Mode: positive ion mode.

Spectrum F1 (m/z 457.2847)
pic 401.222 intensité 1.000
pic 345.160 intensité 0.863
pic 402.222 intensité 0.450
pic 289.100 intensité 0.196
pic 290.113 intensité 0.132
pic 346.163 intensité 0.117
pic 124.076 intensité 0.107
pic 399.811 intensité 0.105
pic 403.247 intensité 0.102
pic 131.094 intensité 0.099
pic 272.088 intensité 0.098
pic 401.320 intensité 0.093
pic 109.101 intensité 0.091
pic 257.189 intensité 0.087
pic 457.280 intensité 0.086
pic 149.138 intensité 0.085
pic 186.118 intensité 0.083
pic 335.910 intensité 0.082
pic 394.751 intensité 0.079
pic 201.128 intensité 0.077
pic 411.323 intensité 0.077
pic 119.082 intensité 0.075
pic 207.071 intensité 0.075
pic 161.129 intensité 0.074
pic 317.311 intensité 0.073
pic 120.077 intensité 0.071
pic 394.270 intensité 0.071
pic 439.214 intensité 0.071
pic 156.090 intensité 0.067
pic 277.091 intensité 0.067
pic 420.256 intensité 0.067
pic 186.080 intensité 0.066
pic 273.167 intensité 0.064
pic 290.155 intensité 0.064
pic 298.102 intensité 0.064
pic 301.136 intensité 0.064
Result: Neutral losses: C4H8 to 401.222. By mass alone: 149.138 C5H17N4O+. Observed at 9.0 min.

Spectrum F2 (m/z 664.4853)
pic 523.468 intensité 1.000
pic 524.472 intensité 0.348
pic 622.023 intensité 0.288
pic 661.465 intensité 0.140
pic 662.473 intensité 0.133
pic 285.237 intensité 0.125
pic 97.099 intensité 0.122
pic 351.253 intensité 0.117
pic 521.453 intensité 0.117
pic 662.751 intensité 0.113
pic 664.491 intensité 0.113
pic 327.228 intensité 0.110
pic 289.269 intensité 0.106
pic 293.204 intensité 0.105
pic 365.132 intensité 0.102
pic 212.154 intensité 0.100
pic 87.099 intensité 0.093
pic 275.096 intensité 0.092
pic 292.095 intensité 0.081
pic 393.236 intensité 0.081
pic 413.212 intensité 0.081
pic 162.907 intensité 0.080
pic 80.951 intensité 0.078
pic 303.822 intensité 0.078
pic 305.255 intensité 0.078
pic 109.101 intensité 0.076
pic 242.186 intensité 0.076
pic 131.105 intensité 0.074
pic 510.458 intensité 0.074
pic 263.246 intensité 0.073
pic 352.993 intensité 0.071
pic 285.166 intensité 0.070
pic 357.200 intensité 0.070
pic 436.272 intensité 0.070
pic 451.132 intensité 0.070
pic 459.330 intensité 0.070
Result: Ion formula probably C35H71NO8P+. Likely class: Glycerophospholipids. Observed at 9.2 min.
Annotated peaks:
664.491 precursor
523.468 C33H63O4+
351.253 C21H35O4+
327.228 C15H36O5P+
285.166 C22H21+
131.105 C7H15O2+
109.101 C8H13+

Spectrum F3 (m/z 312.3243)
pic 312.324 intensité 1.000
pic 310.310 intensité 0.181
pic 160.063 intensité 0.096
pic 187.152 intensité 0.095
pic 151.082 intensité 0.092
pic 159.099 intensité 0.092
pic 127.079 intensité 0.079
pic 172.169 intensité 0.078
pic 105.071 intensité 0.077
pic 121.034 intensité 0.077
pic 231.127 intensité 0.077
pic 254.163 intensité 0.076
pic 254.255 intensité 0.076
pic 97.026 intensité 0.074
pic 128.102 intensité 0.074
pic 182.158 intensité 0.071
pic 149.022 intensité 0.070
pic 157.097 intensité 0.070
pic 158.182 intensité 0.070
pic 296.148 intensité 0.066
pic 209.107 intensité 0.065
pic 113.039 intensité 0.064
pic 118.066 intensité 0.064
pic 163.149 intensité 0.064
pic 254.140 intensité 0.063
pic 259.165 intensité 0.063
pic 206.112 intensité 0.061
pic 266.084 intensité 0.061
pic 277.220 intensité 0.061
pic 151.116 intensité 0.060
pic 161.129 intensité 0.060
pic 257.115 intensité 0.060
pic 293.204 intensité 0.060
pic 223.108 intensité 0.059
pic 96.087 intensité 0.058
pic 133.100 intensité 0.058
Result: Ion formula probably C20H42NO+. This scan alone may not settle the call. Observed at 9.5 min.

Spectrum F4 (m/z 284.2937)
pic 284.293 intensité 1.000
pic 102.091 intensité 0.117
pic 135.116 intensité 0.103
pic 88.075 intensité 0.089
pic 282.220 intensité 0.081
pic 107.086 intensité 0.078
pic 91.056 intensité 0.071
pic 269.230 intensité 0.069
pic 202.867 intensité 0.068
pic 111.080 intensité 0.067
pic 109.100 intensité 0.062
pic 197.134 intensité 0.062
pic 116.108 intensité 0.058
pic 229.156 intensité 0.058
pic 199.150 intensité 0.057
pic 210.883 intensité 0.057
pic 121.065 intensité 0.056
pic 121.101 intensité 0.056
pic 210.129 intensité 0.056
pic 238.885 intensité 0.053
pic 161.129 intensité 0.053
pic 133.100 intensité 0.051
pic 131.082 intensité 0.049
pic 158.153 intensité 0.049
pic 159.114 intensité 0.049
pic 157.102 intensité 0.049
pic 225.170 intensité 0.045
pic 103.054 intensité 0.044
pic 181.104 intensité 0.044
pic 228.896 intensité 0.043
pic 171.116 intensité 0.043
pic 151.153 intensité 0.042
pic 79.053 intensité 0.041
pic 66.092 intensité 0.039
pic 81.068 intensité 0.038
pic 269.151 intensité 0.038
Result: Ion formula probably C18H38NO+. Observed at 8.8 min.

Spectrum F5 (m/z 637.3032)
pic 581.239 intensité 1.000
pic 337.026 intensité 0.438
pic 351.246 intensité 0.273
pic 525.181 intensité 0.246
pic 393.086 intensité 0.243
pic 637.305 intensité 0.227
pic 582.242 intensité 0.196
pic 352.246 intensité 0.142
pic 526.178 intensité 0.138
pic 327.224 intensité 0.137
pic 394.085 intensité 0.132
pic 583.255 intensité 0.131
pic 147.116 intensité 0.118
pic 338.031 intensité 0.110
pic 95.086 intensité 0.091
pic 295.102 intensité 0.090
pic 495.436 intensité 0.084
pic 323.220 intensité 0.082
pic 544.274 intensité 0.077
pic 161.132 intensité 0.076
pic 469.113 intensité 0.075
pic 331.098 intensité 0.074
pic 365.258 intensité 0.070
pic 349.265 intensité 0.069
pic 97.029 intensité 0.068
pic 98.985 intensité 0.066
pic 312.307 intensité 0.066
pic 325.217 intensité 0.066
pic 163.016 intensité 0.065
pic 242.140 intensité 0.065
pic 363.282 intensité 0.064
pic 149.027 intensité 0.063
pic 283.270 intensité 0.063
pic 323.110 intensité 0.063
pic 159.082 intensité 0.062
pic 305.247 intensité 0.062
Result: Ion formula probably C23H46N6NaO13+. Observed at 8.4 min.
Candidates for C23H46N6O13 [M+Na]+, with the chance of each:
Neomycin, NCC1OC(OC2C(CO)OC(OC3C(O)C(N)CC(N)C3OC3OC(CN)C(O)C(O)C3N)C2O)C(N)C(O)C1O, p=25%
other, p=75%
Annotated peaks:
637.305 precursor
581.239 C19H38N6NaO13+
525.181 C15H30N6NaO13+
469.113 C11H22N6NaO13+
394.085 C9H17N5NaO11+
159.082 C11H11O+
97.029 C5H5O2+
95.086 C7H11+

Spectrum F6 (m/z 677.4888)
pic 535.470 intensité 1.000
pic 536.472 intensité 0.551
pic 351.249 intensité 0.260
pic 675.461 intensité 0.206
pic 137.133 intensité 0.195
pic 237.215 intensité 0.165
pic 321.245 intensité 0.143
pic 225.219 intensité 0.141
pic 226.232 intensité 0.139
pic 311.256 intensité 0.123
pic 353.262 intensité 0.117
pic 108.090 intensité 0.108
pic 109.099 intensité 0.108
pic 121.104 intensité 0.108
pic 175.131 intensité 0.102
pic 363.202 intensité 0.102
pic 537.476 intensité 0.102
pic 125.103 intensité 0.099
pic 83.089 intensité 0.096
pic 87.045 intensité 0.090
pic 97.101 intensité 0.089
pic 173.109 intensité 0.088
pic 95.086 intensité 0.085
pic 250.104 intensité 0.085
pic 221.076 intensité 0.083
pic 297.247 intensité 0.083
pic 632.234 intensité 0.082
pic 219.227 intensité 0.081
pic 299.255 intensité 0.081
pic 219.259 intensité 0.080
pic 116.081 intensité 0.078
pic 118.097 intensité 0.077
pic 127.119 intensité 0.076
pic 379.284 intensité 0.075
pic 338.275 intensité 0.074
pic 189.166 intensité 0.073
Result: Neutral losses: C2H8NO4P to 536.472. By mass alone: 137.133 C10H17+, 118.097 C4H12N3O+, 97.101 C7H13+, 87.045 C4H7O2+. Observed at 8.9 min.

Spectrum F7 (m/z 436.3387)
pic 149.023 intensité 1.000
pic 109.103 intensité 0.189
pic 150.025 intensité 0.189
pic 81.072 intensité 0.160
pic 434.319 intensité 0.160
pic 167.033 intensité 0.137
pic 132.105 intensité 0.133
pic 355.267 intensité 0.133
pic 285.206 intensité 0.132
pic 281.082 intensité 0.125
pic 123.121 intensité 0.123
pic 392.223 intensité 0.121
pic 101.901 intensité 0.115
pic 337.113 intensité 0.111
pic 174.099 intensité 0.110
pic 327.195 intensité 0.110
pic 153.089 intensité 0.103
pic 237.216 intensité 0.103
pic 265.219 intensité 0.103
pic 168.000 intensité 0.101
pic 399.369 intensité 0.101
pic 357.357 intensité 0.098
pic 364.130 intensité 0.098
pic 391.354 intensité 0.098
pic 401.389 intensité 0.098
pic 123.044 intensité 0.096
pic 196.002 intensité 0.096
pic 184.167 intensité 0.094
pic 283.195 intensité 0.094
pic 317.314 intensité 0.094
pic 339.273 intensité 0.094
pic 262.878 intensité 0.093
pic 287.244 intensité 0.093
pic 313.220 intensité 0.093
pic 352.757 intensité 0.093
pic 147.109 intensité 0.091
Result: Ion C26H46NO4+, likely [M+NH4]+ of C26H42O4; structure open. Likely class: Benzene and substituted derivatives. This scan alone may not settle the call. Observed at 9.5 min.
Candidates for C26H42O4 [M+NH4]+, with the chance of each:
Dinonyl phthalate, CCCCCCCCCOC(=O)c1ccccc1C(=O)OCCCCCCCCC, p=7%
dinonan-2-yl benzene-1,3-dicarboxylate, CCCCCCCC(C)OC(=O)c1cccc(C(=O)OC(C)CCCCCCC)c1, p=3%
other, p=90%
Annotated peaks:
355.267 C24H35O2+
285.206 C16H29O4+
265.219 C17H29O2+
167.033 C8H7O4+
153.089 C9H13O2+
149.023 C8H5O3+
123.044 C7H7O2+
109.103 C8H13+

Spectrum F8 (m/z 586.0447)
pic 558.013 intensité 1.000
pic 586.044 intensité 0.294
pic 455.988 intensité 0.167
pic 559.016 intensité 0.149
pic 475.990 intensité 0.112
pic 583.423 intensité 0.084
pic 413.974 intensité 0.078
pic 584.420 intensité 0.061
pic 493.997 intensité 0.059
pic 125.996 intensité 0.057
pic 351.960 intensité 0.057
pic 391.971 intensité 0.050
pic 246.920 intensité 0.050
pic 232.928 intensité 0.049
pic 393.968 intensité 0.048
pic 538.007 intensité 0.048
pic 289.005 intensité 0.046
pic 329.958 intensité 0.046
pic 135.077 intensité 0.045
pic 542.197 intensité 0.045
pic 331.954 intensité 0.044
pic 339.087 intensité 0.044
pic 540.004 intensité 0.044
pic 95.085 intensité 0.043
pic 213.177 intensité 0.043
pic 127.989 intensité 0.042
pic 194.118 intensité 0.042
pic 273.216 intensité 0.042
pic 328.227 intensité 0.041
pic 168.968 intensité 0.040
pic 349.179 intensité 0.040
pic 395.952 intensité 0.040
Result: Ranked ion formulas (unconfirmed): C15H23N3NaO16P2+ 0.11. Neutral losses: C2H4 to 558.013. Observed at 9.5 min.

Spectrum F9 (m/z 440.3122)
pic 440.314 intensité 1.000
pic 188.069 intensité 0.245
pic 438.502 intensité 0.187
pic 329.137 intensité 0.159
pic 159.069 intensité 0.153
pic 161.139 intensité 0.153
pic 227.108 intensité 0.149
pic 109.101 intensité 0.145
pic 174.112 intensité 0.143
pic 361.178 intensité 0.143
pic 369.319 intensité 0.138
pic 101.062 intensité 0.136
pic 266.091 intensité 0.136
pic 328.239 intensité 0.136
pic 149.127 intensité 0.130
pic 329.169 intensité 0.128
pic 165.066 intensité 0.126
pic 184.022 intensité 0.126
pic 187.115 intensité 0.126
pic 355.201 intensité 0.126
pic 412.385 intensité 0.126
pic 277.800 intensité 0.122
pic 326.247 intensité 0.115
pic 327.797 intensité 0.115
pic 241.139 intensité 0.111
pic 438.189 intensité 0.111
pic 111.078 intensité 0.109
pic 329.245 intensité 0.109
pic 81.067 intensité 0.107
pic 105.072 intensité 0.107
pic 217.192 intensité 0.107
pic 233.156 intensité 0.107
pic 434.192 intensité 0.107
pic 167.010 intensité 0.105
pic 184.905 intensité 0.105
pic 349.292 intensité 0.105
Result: Ion C26H43NNaO3+, likely [M+Na]+ of C26H43NO3; structure open. Likely class: Carboxylic acids and derivatives. Another ion of the same compound would help confirm this. Observed at 8.7 min.
Annotated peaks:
440.314 precursor
369.319 C26H41O+
349.292 C26H37+
233.156 C15H21O2+
227.108 C15H15O2+
174.112 C8H16NO3+
111.078 C5H12NaO+
109.101 C8H13+
105.072 C8H9+

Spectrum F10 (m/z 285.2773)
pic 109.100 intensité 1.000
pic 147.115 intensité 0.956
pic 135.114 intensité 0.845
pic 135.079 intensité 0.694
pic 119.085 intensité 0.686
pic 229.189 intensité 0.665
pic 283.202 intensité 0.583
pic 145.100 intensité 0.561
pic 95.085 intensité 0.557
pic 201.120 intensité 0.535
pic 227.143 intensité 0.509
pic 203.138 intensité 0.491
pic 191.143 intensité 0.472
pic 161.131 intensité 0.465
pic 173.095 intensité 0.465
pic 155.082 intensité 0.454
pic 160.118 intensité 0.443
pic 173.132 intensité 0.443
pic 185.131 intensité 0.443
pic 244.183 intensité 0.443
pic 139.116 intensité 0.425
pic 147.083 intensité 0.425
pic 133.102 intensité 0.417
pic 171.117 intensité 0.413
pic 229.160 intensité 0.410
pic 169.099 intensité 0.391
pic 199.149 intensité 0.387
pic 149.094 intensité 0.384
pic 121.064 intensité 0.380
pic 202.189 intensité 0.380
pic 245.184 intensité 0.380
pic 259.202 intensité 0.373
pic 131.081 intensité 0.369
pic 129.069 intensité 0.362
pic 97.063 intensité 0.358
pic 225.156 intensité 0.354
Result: Ion formula probably C18H37O2+. This scan alone may not settle the call. Some main peaks are unassigned, so the spectrum may be mixed. Observed at 9.3 min.

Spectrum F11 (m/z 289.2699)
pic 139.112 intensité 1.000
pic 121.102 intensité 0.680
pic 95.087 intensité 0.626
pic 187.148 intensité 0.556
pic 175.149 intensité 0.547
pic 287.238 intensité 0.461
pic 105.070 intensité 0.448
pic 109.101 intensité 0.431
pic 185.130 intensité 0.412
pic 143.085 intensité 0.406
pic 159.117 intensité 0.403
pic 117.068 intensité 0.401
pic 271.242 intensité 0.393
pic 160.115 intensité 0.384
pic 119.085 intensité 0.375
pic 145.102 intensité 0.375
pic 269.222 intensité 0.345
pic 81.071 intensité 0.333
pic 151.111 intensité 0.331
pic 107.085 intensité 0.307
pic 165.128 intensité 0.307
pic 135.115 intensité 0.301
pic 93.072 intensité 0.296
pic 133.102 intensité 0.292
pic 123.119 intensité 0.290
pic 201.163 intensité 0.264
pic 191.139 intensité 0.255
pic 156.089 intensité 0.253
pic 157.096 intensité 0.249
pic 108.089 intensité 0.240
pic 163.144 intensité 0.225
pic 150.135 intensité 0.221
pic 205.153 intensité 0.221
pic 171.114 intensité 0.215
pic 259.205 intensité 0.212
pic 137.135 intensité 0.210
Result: Ion formula probably C17H37O3+. Another ion of the same compound would help confirm this. Some main peaks are unassigned, so the spectrum may be mixed. Observed at 8.9 min.

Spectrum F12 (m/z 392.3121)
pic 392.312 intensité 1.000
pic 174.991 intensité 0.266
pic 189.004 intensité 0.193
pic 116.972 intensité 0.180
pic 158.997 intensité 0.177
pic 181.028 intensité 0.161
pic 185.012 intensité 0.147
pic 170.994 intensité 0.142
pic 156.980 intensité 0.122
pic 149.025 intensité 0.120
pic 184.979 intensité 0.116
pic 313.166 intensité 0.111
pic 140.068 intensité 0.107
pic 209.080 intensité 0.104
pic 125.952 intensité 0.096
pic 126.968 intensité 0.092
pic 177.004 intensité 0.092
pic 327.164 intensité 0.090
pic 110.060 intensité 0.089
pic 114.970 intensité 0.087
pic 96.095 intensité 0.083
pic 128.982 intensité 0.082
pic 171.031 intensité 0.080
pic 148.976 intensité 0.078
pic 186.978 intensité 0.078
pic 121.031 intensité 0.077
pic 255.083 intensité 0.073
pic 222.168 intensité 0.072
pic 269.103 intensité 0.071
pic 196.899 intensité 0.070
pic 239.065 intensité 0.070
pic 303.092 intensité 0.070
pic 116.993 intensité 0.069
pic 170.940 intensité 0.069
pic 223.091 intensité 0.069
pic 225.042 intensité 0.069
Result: The ion is C22H43NNaO3+. Another ion of the same compound would help confirm this. Observed at 8.5 min.

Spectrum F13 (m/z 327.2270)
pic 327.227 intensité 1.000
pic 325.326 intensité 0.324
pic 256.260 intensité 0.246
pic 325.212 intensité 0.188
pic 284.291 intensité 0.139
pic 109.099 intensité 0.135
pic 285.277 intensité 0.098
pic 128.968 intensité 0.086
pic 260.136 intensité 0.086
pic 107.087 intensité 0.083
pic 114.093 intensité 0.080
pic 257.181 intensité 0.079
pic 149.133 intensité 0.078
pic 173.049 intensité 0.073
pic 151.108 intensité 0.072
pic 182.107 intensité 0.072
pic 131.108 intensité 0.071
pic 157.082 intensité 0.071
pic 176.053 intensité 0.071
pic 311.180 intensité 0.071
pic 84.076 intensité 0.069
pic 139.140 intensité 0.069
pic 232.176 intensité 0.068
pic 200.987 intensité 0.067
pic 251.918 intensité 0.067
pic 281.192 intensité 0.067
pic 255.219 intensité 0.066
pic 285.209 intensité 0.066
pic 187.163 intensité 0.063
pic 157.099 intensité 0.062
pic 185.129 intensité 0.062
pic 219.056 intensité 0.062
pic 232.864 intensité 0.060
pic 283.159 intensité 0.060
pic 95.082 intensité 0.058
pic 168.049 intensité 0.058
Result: Ion formula probably C20H32NaO2+. Another ion of the same compound would help confirm this. Observed at 9.5 min.

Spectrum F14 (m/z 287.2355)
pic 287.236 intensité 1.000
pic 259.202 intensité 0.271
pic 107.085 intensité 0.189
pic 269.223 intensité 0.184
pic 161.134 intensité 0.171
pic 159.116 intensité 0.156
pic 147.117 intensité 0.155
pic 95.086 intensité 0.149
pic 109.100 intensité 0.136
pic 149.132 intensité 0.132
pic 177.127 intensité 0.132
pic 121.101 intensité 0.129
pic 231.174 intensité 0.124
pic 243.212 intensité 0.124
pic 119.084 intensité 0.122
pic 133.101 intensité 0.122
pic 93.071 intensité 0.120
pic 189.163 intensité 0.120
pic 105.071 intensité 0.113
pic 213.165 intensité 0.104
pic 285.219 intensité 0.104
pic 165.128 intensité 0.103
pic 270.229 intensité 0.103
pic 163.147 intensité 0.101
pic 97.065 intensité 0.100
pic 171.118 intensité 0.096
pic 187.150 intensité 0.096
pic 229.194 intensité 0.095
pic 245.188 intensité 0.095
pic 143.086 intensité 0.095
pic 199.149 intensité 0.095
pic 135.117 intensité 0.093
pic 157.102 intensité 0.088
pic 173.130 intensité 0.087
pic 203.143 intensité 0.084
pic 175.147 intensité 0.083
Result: The ion is C20H31O+. Observed at 8.6 min.
Annotated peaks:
287.236 precursor
269.223 C20H29+
245.188 C17H25O+
243.212 C18H27+
231.174 C16H23O+
229.194 C17H25+
213.165 C16H21+
203.143 C14H19O+
199.149 C15H19+
189.163 C14H21+
187.150 C14H19+
177.127 C12H17O+
175.147 C13H19+
173.130 C13H17+
171.118 C13H15+
165.128 C11H17O+
163.147 C12H19+
161.134 C12H17+
159.116 C12H15+
157.102 C12H13+
149.132 C11H17+
147.117 C11H15+
143.086 C11H11+
135.117 C10H15+
133.101 C10H13+
121.101 C9H13+
109.100 C8H13+
107.085 C8H11+
105.071 C8H9+
97.065 C6H9O+
95.086 C7H11+
93.071 C7H9+

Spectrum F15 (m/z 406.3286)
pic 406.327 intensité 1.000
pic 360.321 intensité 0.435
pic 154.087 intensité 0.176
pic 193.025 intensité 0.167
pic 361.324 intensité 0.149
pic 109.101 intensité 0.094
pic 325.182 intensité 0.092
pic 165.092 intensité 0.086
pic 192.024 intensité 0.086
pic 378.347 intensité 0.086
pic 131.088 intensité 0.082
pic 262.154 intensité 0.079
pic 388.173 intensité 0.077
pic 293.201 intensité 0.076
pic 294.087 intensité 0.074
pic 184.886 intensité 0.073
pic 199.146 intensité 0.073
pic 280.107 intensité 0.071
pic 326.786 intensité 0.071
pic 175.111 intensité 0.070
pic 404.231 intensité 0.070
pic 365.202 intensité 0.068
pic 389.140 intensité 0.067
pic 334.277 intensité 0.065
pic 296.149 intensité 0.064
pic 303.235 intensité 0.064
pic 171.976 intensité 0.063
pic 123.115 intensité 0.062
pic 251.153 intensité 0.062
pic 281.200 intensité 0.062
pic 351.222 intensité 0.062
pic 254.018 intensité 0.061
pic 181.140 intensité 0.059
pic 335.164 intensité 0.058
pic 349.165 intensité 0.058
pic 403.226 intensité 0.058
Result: Ion formula probably C25H44NO3+. This scan alone may not settle the call. Observed at 8.7 min.

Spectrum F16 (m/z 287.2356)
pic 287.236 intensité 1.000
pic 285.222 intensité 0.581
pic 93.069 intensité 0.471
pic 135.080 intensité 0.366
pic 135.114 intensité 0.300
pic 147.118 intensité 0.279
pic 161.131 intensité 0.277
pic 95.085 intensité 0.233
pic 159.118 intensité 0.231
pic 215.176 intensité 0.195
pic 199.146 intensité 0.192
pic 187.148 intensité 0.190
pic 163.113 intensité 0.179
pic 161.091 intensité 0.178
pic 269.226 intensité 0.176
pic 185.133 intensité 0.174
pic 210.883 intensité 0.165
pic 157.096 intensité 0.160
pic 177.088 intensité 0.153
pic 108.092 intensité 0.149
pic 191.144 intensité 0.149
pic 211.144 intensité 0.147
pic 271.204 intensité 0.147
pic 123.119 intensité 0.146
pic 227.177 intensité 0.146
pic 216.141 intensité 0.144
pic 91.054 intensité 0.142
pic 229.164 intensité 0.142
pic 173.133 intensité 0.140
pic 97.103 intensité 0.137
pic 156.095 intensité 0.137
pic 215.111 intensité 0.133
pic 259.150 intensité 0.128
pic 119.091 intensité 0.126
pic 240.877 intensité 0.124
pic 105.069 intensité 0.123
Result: The ion is C20H31O+. Observed at 9.2 min.
Annotated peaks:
287.236 precursor
271.204 C19H27O+
269.226 C20H29+
227.177 C17H23+
199.146 C15H19+
191.144 C13H19O+
187.148 C14H19+
185.133 C14H17+
173.133 C13H17+
163.113 C11H15O+
161.131 C12H17+
159.118 C12H15+
147.118 C11H15+
135.080 C9H11O+
105.069 C8H9+
97.103 C7H13+
95.085 C7H11+
93.069 C7H9+
91.054 C7H7+

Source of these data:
Source given for the study: environmental samples
Mass spectrometer: maXis
Preparation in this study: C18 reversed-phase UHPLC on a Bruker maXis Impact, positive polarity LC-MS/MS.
Material: bacterial isolate
Setting: cave
Dataset: Cave Bacteria Metabolic Profiling
MassIVE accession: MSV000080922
